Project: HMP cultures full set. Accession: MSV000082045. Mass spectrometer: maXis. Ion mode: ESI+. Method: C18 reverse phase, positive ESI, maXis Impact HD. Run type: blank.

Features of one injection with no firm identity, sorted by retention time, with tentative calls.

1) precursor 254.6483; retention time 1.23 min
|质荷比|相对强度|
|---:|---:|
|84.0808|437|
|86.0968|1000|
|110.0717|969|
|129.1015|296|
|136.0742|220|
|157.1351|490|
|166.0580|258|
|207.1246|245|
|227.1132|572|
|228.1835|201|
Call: No formula scored well. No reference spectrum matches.

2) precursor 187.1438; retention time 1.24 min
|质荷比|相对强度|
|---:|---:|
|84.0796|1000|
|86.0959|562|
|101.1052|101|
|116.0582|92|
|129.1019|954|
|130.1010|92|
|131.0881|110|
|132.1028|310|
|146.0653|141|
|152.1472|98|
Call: C9H19N2O2+; most likely C9H18N2O2 as [M+H]+. No structure assigned. This scan alone may not settle the call. Estimated probability 0.71.
Fragment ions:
- m/z 129.1019 C6H13N2O+
- m/z 86.0959 C5H12N+
- m/z 84.0796 C5H10N+

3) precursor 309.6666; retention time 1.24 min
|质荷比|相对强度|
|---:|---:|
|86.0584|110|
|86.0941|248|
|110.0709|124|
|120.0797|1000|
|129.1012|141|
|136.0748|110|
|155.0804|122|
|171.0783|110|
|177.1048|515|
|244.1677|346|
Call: No formula scored well. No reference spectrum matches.

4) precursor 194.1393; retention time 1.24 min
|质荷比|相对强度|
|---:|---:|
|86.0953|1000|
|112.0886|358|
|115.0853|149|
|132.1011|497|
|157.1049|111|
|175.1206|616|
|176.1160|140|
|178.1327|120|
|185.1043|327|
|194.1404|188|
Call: C8H20NO4+; most likely C8H19NO4 as [M+H]+. No structure assigned. This scan alone may not settle the call. Estimated probability 0.70.
Fragment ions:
- m/z 132.1011 C6H14NO2+
- m/z 86.0953 C5H12N+

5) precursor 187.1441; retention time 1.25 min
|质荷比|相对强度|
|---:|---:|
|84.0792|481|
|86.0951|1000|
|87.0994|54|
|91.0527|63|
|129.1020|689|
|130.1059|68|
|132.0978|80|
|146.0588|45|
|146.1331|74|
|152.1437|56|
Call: Ion formula C9H19N2O2+; adduct and structure open. This scan alone may not settle the call.

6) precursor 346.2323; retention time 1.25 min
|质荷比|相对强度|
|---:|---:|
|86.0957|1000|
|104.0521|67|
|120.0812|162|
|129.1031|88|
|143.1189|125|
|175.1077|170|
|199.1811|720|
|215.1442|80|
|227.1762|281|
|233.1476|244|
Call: Tentative composition C16H32N3O5+. This scan alone may not settle the call.

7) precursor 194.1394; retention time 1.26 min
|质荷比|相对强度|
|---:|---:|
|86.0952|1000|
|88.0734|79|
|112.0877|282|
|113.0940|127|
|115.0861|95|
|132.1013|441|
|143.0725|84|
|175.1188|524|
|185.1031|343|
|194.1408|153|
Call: Fragments with one fitting formula: 132.1013 C6H14NO2+, 115.0861 C5H11N2O+. No formula scored well. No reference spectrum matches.

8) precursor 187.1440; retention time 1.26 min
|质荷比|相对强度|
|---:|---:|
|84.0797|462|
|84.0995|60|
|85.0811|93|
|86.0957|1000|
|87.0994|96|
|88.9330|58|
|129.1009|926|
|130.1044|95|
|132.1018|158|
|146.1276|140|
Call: C9H19N2O2+; most likely C9H18N2O2 as [M+H]+. No structure assigned. This scan alone may not settle the call. Estimated probability 0.71.
Fragment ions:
- m/z 132.1018 C6H14NO2+
- m/z 129.1009 C6H13N2O+
- m/z 86.0957 C5H12N+
- m/z 84.0797 C5H10N+

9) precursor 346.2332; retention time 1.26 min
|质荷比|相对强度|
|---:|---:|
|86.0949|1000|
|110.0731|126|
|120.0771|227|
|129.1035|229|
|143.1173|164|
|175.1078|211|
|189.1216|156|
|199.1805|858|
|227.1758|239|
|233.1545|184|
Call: Tentative composition C16H32N3O5+. This scan alone may not settle the call.

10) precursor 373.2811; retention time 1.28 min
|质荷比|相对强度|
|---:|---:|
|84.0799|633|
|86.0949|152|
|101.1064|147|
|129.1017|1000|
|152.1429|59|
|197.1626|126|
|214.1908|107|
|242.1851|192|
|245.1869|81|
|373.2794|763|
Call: [M+H]+ of C18H36N4O4; a weak lead is Lys-Ile-Leu, CCC(C)C(NC(=O)C(N)CCCCN)C(=O)NC(CC(C)C)C(=O)O or something close to it. Estimated probability 0.51.
Fragment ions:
- m/z 373.2794 precursor
- m/z 242.1851 C12H24N3O2+
- m/z 214.1908 C11H24N3O+
- m/z 152.1429 C10H18N+
- m/z 129.1017 C6H13N2O+
- m/z 101.1064 C5H13N2+
- m/z 84.0799 C5H10N+

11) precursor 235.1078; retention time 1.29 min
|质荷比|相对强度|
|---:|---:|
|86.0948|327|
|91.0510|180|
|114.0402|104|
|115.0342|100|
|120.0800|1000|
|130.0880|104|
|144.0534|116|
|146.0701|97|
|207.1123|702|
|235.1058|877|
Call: C12H15N2O3+; most likely C12H14N2O3 as [M+H]+. No structure assigned. This scan alone may not settle the call. Estimated probability 0.85.
Fragment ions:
- m/z 235.1058 precursor
- m/z 207.1123 C11H15N2O2+
Chance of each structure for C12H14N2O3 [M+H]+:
- CYCLO(-PHE-SER), O=C1NC(Cc2ccccc2)C(=O)NC1CO (0.12)
- something else (0.88)

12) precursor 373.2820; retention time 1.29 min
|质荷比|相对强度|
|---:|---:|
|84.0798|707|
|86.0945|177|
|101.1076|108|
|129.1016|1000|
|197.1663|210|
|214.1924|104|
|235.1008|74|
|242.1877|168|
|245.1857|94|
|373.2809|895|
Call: [M+H]+ of C18H36N4O4; a weak lead is Leu-Lys-Leu, CC(C)CC(N)C(=O)NC(CCCCN)C(=O)NC(CC(C)C)C(=O)O or something close to it. Estimated probability 0.52.
Fragment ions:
- m/z 373.2809 precursor
- m/z 245.1857 C12H25N2O3+
- m/z 129.1016 C6H13N2O+
- m/z 101.1076 C5H13N2+
- m/z 84.0798 C5H10N+

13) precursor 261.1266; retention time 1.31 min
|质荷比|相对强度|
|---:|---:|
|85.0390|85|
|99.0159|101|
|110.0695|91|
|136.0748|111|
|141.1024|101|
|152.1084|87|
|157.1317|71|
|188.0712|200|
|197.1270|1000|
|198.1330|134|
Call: Tentative composition C11H21N2O3S+. Class: Carboxylic acids and derivatives. Estimated probability 0.55.
Fragment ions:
- m/z 197.1270 C10H17N2O2+
- m/z 141.1024 C7H13N2O+
- m/z 136.0748 C8H10NO+
- m/z 85.0390 C3H5N2O+

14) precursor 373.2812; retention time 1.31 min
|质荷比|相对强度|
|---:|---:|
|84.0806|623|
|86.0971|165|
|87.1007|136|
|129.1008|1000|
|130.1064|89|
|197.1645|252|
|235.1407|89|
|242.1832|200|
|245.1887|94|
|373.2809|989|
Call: Tentative composition C18H37N4O4+. Estimated probability 0.58.
Fragment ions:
- m/z 373.2809 precursor
- m/z 197.1645 C11H21N2O+
- m/z 129.1008 C6H13N2O+
- m/z 84.0806 C5H10N+
Chance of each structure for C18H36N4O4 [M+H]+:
- Lys-Ile-Leu, CCC(C)C(NC(=O)C(N)CCCCN)C(=O)NC(CC(C)C)C(=O)O (0.22)
- Lys-Ile-Ile, CCC(C)C(NC(=O)C(NC(=O)C(N)CCCCN)C(C)CC)C(=O)O (0.12)
- Lys-Leu-Leu, CC(C)CC(NC(=O)C(CC(C)C)NC(=O)C(N)CCCCN)C(=O)O (0.08)
- Lys-Leu-Ile, CCC(C)C(NC(=O)C(CC(C)C)NC(=O)C(N)CCCCN)C(=O)O (0.04)
- something else (0.54)

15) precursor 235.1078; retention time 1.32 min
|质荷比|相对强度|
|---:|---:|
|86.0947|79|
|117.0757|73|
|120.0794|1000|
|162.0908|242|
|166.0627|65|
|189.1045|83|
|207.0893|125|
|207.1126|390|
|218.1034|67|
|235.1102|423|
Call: [M+H]+ of C12H14N2O3; a weak lead is CYCLO(-PHE-SER), O=C1NC(Cc2ccccc2)C(=O)NC1CO or something close to it. This scan alone may not settle the call. Estimated probability 0.56.
Fragment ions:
- m/z 207.1126 C11H15N2O2+
- m/z 162.0908 C10H12NO+
Chance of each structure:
- CYCLO(-PHE-SER), O=C1NC(Cc2ccccc2)C(=O)NC1CO as [M+H]+ (0.56)
- Ser-phe, NC(CO)C(=O)NC(Cc1ccccc1)C(=O)O as [M+H-H2O]+ (0.05)
- something else (0.39)

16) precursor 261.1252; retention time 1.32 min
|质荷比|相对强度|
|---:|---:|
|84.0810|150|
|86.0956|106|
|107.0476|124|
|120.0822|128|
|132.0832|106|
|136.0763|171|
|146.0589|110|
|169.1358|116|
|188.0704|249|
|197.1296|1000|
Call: Tentative composition C11H21N2O3S+. This scan alone may not settle the call.

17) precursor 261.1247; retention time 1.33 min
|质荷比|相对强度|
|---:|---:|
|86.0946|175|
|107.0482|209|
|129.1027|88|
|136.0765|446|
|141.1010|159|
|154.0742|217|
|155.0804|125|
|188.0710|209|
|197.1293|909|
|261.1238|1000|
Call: Fragments with one fitting formula: 155.0804 C7H11N2O2+. No formula scored well. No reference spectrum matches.

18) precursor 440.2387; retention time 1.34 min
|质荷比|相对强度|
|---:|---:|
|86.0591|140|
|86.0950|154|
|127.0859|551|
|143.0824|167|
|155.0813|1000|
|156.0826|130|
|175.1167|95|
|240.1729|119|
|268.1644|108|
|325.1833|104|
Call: Fragments with one fitting formula: 155.0813 C7H11N2O2+, 127.0859 C6H11N2O+, 86.0591 C4H8NO+. Ranked ion formulas (unconfirmed): C21H34N3O7+ (score 0.11, explains 54%). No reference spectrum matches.

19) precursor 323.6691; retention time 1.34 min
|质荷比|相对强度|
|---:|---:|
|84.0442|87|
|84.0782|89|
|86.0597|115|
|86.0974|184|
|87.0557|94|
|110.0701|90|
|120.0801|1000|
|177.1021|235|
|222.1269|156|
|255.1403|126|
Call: Fragments with one fitting formula: 86.0597 C4H8NO+, 84.0442 C4H6NO+. No formula scored well. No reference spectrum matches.

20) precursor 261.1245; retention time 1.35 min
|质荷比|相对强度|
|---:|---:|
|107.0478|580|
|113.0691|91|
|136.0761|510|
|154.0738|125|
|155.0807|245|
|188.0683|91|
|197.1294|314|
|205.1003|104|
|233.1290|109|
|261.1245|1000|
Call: Mass differences fit CO to 233.1290. Fragments with one fitting formula: 155.0807 C7H11N2O2+. No formula scored well. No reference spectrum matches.

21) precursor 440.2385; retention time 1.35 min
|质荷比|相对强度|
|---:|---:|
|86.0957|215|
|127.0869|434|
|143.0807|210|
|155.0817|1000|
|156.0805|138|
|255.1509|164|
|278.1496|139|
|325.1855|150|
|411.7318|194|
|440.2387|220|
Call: Fragments with one fitting formula: 156.0805 C11H10N+, 143.0807 C6H11N2O2+, 86.0957 C5H12N+. Often a marker: 86.0957 (leucine or isoleucine immonium); isomers are possible. No formula scored well. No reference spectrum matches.

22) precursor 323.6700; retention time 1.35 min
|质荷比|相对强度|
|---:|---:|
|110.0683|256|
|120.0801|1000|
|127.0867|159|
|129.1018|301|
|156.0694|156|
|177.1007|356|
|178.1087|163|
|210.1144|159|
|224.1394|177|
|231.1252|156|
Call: No formula scored well. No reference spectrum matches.

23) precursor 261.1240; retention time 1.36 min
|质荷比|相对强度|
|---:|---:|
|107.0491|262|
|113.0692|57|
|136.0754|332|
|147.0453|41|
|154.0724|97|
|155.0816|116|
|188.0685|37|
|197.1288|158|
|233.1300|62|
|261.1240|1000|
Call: Fragments with one fitting formula: 136.0754 C8H10NO+, 107.0491 C7H7O+. Often a marker: 136.0754 (tyrosine immonium); isomers are possible. No formula scored well. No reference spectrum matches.

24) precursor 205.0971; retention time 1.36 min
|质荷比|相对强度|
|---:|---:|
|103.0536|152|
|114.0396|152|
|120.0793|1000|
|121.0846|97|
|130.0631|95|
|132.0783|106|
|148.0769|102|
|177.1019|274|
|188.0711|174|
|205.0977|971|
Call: Ion formula C11H13N2O2+; adduct and structure open. This scan alone may not settle the call.

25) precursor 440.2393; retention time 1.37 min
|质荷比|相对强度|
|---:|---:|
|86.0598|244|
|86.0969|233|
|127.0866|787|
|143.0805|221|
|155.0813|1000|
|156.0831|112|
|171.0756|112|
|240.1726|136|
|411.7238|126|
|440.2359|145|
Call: Fragments with one fitting formula: 171.0756 C7H11N2O3+, 155.0813 C7H11N2O2+, 143.0805 C6H11N2O2+, 127.0866 C6H11N2O+, 86.0598 C4H8NO+. No formula scored well. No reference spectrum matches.

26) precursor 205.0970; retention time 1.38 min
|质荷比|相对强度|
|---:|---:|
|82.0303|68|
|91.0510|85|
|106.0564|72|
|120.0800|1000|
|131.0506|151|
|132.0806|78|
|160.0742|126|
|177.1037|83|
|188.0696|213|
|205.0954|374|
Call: [M+H]+ of C11H12N2O2; a weak lead is O=C1CNC(=O)C(Cc2ccccc2)N1 or something close to it. Class: Carboxylic acids and derivatives. This scan alone may not settle the call. Estimated probability 0.53.
Fragment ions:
- m/z 205.0954 precursor
- m/z 188.0696 C11H10NO2+
- m/z 160.0742 C10H10NO+
- m/z 132.0806 C9H10N+
Chance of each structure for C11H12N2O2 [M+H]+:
- O=C1CNC(=O)C(Cc2ccccc2)N1 (0.53)
- something else (0.47)

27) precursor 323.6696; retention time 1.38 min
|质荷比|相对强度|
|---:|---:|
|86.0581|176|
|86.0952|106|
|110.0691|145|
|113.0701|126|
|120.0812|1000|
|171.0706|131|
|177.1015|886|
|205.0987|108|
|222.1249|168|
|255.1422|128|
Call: Fragments with one fitting formula: 113.0701 C5H9N2O+. No formula scored well. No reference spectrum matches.

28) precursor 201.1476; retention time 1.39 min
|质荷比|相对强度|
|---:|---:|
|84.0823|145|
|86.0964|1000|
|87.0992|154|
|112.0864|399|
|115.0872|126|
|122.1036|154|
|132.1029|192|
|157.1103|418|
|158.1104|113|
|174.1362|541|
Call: Mass differences fit HCN to 174.1362. No formula scored well. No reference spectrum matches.

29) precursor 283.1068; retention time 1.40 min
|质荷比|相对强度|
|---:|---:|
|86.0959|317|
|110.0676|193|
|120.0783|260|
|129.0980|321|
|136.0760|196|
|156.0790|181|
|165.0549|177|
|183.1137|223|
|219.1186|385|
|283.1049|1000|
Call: Fragments with one fitting formula: 86.0959 C5H12N+. Often a marker: 86.0959 (leucine or isoleucine immonium); isomers are possible. No formula scored well. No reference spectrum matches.

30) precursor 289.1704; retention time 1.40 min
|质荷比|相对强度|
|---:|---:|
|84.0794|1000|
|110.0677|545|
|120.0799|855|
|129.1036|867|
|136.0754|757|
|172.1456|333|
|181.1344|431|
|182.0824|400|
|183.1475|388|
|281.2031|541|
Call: No formula scored well. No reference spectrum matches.

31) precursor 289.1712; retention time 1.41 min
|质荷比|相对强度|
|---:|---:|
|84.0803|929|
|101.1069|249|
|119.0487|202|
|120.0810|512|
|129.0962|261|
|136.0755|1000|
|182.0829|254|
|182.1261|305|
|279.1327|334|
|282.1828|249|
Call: Fragments with one fitting formula: 101.1069 C5H13N2+, 84.0803 C5H10N+. Often a marker: 84.0803 (lysine or pipecolate immonium); isomers are possible. No formula scored well. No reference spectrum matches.

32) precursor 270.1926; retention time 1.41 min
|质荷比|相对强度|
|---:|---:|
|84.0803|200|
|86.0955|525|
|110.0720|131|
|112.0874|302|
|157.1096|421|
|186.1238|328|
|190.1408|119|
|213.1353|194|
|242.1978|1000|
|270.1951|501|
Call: Mass differences fit CO to 242.1978. Fragments with one fitting formula: 86.0955 C5H12N+, 84.0803 C5H10N+. Often a marker: 86.0955 (leucine or isoleucine immonium), 84.0803 (lysine or pipecolate immonium); isomers are possible. No formula scored well. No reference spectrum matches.

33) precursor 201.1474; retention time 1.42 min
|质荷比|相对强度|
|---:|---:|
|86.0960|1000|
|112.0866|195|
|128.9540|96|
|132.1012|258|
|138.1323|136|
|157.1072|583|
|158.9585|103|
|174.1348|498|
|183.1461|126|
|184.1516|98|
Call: Fragments with one fitting formula: 132.1012 C6H14NO2+, 112.0866 C5H10N3+. No formula scored well. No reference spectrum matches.

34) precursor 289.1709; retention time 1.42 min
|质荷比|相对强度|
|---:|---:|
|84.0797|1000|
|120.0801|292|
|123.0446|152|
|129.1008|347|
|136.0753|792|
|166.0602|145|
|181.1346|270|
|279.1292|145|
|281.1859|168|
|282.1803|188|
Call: No formula scored well. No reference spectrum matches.
